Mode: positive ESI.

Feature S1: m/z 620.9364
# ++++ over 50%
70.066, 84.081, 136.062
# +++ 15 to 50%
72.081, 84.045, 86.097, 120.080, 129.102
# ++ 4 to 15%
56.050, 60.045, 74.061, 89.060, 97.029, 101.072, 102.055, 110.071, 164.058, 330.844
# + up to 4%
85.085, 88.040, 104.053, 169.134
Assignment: Fragments with one fitting formula: 164.058 C6H6N5O+, 136.062 C5H6N5+, 102.055 C4H8NO2+, 101.072 C4H9N2O+, 97.029 C5H5O2+, 86.097 C5H12N+, 84.081 C5H10N+, 84.045 C4H6NO+, 74.061 C3H8NO+, 72.081 C4H10N+, 70.066 C4H8N+, 60.045 C2H6NO+, 56.050 C3H6N+. No confident formula. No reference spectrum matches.

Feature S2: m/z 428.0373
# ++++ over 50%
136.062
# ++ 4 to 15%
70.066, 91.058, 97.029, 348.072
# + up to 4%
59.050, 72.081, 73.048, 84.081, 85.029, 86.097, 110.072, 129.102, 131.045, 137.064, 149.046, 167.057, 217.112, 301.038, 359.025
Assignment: Likely Adenosine 5'-diphosphate, Nc1ncnc2c1ncn2C1OC(COP(=O)(O)OP(=O)(O)O)C(O)C1O or a close isomer (C10H15N5O10P2, [M+H]+). Likely class: Purine nucleotides.
Ranked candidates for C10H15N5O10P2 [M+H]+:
- Adenosine 5'-diphosphate, Nc1ncnc2c1ncn2C1OC(COP(=O)(O)OP(=O)(O)O)C(O)C1O: 0.36
- Adenosine 3',5'-diphosphate, Nc1ncnc2c1ncn2C1OC(COP(=O)(O)O)C(OP(=O)(O)O)C1O: 0.06
- other: 0.58
Peak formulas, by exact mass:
- 70.066 C4H8N+
- 97.029 C5H5O2+
- 136.062 C5H6N5+
- 348.072 C10H15N5O7P+ loss of HPO3

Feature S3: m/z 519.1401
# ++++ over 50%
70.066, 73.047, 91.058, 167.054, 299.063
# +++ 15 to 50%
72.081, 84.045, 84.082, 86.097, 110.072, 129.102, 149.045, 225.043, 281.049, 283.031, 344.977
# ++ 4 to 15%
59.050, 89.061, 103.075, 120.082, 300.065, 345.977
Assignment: Fragments with one fitting formula: 149.045 C5H9O5+, 120.082 C8H10N+, 110.072 C5H8N3+, 103.075 C5H11O2+, 89.061 C4H9O2+, 86.097 C5H12N+, 84.082 C5H10N+, 84.045 C4H6NO+, 72.081 C4H10N+, 70.066 C4H8N+, 59.050 C3H7O+. No confident formula. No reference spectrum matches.

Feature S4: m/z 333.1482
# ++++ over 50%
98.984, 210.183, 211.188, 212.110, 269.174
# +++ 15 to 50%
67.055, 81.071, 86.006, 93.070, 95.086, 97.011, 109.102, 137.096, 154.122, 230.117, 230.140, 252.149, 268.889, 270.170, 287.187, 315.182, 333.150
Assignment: Best ion formula, uncertain: C14H25N2O5S+. This scan alone may not settle the call.

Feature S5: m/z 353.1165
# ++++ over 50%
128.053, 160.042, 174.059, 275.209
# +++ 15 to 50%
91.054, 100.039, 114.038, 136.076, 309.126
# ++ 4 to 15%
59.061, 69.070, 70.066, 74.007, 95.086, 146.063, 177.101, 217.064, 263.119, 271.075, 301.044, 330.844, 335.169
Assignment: Likely formula C16H20N2O5S ([M+H]+, ion C16H21N2O5S+).
Ranked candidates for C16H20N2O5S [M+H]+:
- Benzylpenicilloic acid, CC1(C)SC(C(NC(=O)Cc2ccccc2)C(=O)O)NC1C(=O)O: 0.32
- CC1(C)C(C(=O)O)N2C(=O)C(NC(=O)Cc3ccccc3)C2[SH]1O: 0.04
- other: 0.64
Peak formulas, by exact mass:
- 59.061 C2H7N2+
- 69.070 C5H9+
- 70.066 C4H8N+
- 74.007 C2H4NS+
- 91.054 C7H7+
- 95.086 C7H11+
- 100.039 C4H6NO2+
- 114.038 C5H8NS+
- 128.053 C6H10NS+
- 136.076 C8H10NO+
- 146.063 C6H12NOS+
- 160.042 C6H10NO2S+
- 174.059 C7H12NO2S+
- 271.075 C11H15N2O4S+ loss of C5H6O

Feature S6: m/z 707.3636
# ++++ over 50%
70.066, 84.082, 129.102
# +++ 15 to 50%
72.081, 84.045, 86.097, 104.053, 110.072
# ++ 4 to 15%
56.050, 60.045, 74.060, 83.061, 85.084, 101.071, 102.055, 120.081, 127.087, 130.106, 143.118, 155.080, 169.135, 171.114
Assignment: Fragments with one fitting formula: 169.135 C9H17N2O+, 143.118 C7H15N2O+, 120.081 C8H10N+, 110.072 C5H8N3+, 102.055 C4H8NO2+, 101.071 C4H9N2O+, 86.097 C5H12N+, 84.082 C5H10N+, 84.045 C4H6NO+, 83.061 C4H7N2+, 74.060 C3H8NO+, 72.081 C4H10N+, 70.066 C4H8N+, 60.045 C2H6NO+, 56.050 C3H6N+. No confident formula. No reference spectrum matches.

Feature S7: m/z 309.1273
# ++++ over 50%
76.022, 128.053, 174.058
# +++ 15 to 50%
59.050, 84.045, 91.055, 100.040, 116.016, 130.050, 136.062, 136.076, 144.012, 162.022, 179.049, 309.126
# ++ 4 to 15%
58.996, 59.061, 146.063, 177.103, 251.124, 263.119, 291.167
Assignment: [M+H]+ of C15H20N2O3S; best candidate, uncertain: benzylpenilloic acid, CC1(C)SC(CNC(=O)Cc2ccccc2)NC1C(=O)O. This scan alone may not settle the call.
Ranked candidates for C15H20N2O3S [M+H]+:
- benzylpenilloic acid, CC1(C)SC(CNC(=O)Cc2ccccc2)NC1C(=O)O: 0.59
- other: 0.41
Peak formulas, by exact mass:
- 58.996 C2H3S+
- 59.050 C3H7O+
- 59.061 C2H7N2+
- 76.022 C2H6NS+
- 84.045 C4H6NO+
- 91.055 C7H7+
- 100.040 C4H6NO2+
- 116.016 C4H6NOS+
- 128.053 C6H10NS+
- 130.050 C5H8NO3+
- 136.076 C8H10NO+
- 144.012 C5H6NO2S+
- 146.063 C6H12NOS+
- 162.022 C5H8NO3S+
- 174.058 C7H12NO2S+
- 177.103 C10H13N2O+
- 309.126 precursor

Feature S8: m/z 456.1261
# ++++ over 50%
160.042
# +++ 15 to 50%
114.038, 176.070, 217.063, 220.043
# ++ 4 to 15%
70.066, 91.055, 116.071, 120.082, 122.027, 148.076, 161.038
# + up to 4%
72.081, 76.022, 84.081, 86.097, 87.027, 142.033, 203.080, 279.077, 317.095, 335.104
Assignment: Ion formula C19H26N3O6S2+; adduct and structure open. Likely class: Carboxylic acids and derivatives.
Peak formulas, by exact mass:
- 70.066 C4H8N+
- 91.055 C7H7+
- 114.038 C5H8NS+
- 116.071 C5H10NO2+
- 120.082 C8H10N+
- 122.027 C3H8NO2S+
- 148.076 C9H10NO+
- 161.038 C5H9N2O2S+
- 176.070 C10H10NO2+
- 220.043 C11H10NO2S+

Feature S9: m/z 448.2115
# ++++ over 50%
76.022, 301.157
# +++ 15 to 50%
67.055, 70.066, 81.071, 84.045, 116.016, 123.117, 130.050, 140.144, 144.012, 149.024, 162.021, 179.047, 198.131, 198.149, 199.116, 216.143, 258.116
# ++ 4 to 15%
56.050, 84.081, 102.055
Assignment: Likely formula C19H33N3O7S ([M+H]+, ion C19H34N3O7S+). Likely class: Carboxylic acids and derivatives.
Ranked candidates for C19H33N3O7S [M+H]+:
- CCCCCCC(CC=O)SCC(NC(=O)CCC(N)C(=O)O)C(=O)NCC(=O)O: 0.42
- CCCCCCCC(C=O)SCC(NC(=O)CCC(N)C(=O)O)C(=O)NCC(=O)O (in silico): 0.04
- other: 0.54
Peak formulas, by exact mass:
- 56.050 C3H6N+
- 67.055 C5H7+
- 70.066 C4H8N+
- 76.022 C2H6NS+
- 81.071 C6H9+
- 84.045 C4H6NO+
- 84.081 C5H10N+
- 102.055 C4H8NO2+
- 116.016 C4H6NOS+
- 123.117 C9H15+
- 130.050 C5H8NO3+
- 140.144 C9H18N+
- 144.012 C5H6NO2S+
- 149.024 C8H5O3+
- 199.116 C11H19OS+
- 216.143 C11H22NOS+
- 301.157 C17H21N2O3+

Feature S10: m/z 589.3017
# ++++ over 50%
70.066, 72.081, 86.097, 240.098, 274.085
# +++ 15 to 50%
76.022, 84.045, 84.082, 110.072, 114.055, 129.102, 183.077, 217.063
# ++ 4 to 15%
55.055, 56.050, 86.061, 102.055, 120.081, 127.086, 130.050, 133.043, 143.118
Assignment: Best ion formula, uncertain: C33H41N4O6+. This spectrum alone may not be enough to confirm it.
Ranked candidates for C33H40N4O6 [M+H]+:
- CCC1=C(C)C(C=c2[nH]c(=Cc3[nH]c(CC4NC(=O)C(C)=C4CC)c(C)c3CCC(=O)O)c(CCC(=O)O)c2C)=NC1=O: 0.27
- other: 0.73
Peak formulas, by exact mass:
- 55.055 C4H7+
- 56.050 C3H6N+
- 70.066 C4H8N+
- 72.081 C4H10N+
- 84.045 C4H6NO+
- 84.082 C5H10N+
- 86.061 C4H8NO+
- 86.097 C5H12N+
- 102.055 C4H8NO2+
- 110.072 C5H8N3+
- 114.055 C5H8NO2+
- 120.081 C8H10N+
- 127.086 C6H11N2O+
- 130.050 C5H8NO3+
- 143.118 C7H15N2O+
- 183.077 C8H11N2O3+
- 240.098 C10H14N3O4+
- 274.085 C15H14O5+•

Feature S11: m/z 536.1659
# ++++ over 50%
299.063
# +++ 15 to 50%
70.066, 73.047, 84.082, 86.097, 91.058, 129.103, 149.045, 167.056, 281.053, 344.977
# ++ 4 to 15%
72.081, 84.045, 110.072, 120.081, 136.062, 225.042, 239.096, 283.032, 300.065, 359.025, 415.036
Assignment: Fragments with one fitting formula: 149.045 C5H9O5+, 136.062 C5H6N5+, 129.103 C6H13N2O+, 120.081 C8H10N+, 110.072 C5H8N3+, 86.097 C5H12N+, 84.082 C5H10N+, 84.045 C4H6NO+, 72.081 C4H10N+, 70.066 C4H8N+. No confident formula. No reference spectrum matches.

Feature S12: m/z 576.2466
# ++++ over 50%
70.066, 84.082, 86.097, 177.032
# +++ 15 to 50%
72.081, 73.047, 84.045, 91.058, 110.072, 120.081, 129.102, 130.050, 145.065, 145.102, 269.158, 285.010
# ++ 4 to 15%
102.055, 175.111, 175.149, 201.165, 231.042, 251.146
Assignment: Fragments with one fitting formula: 145.102 C11H13+, 130.050 C5H8NO3+, 120.081 C8H10N+, 110.072 C5H8N3+, 102.055 C4H8NO2+, 86.097 C5H12N+, 84.082 C5H10N+, 84.045 C4H6NO+, 72.081 C4H10N+, 70.066 C4H8N+. No confident formula. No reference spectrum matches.

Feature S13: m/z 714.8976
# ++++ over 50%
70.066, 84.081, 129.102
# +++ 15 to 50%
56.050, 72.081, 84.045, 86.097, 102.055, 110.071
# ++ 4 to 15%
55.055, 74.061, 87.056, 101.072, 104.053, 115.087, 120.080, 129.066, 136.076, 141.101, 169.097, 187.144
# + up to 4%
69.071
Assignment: Fragments with one fitting formula: 115.087 C5H11N2O+, 102.055 C4H8NO2+, 101.072 C4H9N2O+, 87.056 C3H7N2O+, 86.097 C5H12N+, 84.081 C5H10N+, 84.045 C4H6NO+, 74.061 C3H8NO+, 72.081 C4H10N+, 70.066 C4H8N+, 56.050 C3H6N+. No confident formula. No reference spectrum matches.

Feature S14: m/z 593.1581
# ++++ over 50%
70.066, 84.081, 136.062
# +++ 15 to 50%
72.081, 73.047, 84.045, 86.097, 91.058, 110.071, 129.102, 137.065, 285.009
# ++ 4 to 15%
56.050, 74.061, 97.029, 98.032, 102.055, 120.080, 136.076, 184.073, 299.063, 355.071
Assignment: Fragments with one fitting formula: 136.076 C8H10NO+, 136.062 C5H6N5+, 102.055 C4H8NO2+, 97.029 C5H5O2+, 86.097 C5H12N+, 84.081 C5H10N+, 84.045 C4H6NO+, 74.061 C3H8NO+, 72.081 C4H10N+, 70.066 C4H8N+, 56.050 C3H6N+. No confident formula. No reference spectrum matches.

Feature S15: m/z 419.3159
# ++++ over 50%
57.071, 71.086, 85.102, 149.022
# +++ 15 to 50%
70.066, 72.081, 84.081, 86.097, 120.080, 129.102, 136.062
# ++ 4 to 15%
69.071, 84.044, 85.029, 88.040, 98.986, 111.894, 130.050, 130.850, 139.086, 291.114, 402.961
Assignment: Fragments with one fitting formula: 136.062 C5H6N5+, 130.050 C5H8NO3+, 88.040 C3H6NO2+, 86.097 C5H12N+, 85.102 C6H13+, 85.029 C4H5O2+, 84.081 C5H10N+, 84.044 C4H6NO+, 72.081 C4H10N+, 71.086 C5H11+, 70.066 C4H8N+, 57.071 C4H9+. No confident formula. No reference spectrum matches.

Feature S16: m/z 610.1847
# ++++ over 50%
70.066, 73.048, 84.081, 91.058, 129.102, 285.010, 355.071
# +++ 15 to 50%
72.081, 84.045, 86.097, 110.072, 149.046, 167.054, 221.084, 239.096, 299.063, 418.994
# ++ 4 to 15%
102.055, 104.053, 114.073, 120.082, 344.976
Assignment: Reads as siloxane background ion.

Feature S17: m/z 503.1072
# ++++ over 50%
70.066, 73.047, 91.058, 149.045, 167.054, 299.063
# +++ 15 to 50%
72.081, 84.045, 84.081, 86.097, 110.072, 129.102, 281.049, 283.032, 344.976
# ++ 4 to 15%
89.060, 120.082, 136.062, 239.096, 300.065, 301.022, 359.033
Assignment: Fragments with one fitting formula: 149.045 C5H9O5+, 136.062 C5H6N5+, 120.082 C8H10N+, 110.072 C5H8N3+, 89.060 C4H9O2+, 86.097 C5H12N+, 84.081 C5H10N+, 84.045 C4H6NO+, 72.081 C4H10N+, 70.066 C4H8N+. No confident formula. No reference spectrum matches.

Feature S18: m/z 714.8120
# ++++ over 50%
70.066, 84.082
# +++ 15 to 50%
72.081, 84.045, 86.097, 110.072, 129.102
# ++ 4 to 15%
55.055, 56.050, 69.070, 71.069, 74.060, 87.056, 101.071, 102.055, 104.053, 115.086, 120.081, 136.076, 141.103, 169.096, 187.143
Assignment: Fragments with one fitting formula: 120.081 C8H10N+, 110.072 C5H8N3+, 102.055 C4H8NO2+, 101.071 C4H9N2O+, 87.056 C3H7N2O+, 86.097 C5H12N+, 84.082 C5H10N+, 84.045 C4H6NO+, 74.060 C3H8NO+, 72.081 C4H10N+, 70.066 C4H8N+. No confident formula. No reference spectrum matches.

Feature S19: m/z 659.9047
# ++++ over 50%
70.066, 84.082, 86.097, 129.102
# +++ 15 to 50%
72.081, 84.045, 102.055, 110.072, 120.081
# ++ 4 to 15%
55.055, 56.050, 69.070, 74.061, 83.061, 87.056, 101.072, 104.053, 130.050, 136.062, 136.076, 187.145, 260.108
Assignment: Fragments with one fitting formula: 136.062 C5H6N5+, 130.050 C5H8NO3+, 120.081 C8H10N+, 110.072 C5H8N3+, 102.055 C4H8NO2+, 101.072 C4H9N2O+, 87.056 C3H7N2O+, 86.097 C5H12N+, 84.082 C5H10N+, 84.045 C4H6NO+, 83.061 C4H7N2+, 74.061 C3H8NO+, 72.081 C4H10N+, 70.066 C4H8N+, 69.070 C5H9+, 55.055 C4H7+. No confident formula. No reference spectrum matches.

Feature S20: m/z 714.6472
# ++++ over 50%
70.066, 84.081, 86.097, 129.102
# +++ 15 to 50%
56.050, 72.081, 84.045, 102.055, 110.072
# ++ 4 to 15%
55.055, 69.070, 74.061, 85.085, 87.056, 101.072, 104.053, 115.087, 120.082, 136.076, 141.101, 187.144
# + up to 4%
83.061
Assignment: Fragments with one fitting formula: 136.076 C8H10NO+, 120.082 C8H10N+, 115.087 C5H11N2O+, 110.072 C5H8N3+, 102.055 C4H8NO2+, 101.072 C4H9N2O+, 87.056 C3H7N2O+, 86.097 C5H12N+, 84.081 C5H10N+, 84.045 C4H6NO+, 74.061 C3H8NO+, 72.081 C4H10N+, 70.066 C4H8N+, 69.070 C5H9+, 56.050 C3H6N+, 55.055 C4H7+. No confident formula. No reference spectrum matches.

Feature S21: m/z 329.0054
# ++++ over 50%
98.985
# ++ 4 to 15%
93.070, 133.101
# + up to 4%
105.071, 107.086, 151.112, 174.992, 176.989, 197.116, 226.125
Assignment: Fragments with one fitting formula: 93.070 C7H9+. Tentative formulas, best first: C12H10O9P+ (59% of fragment height). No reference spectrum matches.

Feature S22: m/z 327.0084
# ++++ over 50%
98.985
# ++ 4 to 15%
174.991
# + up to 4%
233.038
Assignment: Best ion formula, uncertain: C9H19Cl3O4P+.

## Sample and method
Source given for the study: Rattus norvegicus
Instrument: Thermo Q Exactive HF-X Orbitrap
Preparation in this study: Cells washed with PBS, quenched in methanol, extracted with methanol:water 4:1 by freeze-thaw, reconstituted in methanol:water 7:3. HSS T3 reversed-phase UPLC, Q Exactive HF-X, positive and negative ESI, full scan m/z 75-1000 with data-dependent MS2.
Method: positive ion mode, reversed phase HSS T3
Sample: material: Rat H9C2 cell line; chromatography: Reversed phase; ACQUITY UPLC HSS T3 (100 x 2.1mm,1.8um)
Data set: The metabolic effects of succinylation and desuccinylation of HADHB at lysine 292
